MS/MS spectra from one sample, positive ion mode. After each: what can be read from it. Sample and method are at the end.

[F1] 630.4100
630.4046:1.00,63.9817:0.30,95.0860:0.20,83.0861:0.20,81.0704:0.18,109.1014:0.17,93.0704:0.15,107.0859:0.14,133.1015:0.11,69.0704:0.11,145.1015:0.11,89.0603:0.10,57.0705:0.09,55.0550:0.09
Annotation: Fragments with one fitting formula: 109.1014 C8H13+, 107.0859 C8H11+, 95.0860 C7H11+, 93.0704 C7H9+, 89.0603 C4H9O2+, 83.0861 C6H11+, 81.0704 C6H9+, 69.0704 C5H9+, 57.0705 C4H9+. Elutes at 8.2 min.

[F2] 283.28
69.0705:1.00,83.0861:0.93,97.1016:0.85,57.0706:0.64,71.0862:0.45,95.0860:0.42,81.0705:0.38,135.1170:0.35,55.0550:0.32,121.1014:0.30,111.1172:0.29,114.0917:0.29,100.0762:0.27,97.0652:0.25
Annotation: Fragments with one fitting formula: 83.0861 C6H11+, 81.0705 C6H9+, 71.0862 C5H11+, 69.0705 C5H9+. Elutes at 8.2 min.

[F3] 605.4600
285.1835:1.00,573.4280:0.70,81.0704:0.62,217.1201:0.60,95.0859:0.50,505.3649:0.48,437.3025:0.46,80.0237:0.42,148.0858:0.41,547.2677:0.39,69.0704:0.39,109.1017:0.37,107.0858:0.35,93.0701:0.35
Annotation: Fragments with one fitting formula: 109.1017 C8H13+, 107.0858 C8H11+, 95.0859 C7H11+, 93.0701 C7H9+, 81.0704 C6H9+, 69.0704 C5H9+. Elutes at 8.2 min.

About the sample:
Source: Euphorbiaceae
MS platform: Q-Exactive Plus
Study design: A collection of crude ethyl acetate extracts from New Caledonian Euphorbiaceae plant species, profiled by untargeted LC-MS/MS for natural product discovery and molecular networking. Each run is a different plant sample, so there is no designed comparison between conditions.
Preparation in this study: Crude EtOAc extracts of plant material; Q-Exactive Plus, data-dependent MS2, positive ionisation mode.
Sample: method: Q-Exactive Plus, ddMS2, positive mode; material: plant crude extract; extract: ethyl acetate; setting: New Caledonia
Data set: New Caledonian Euphorbiaceae part1
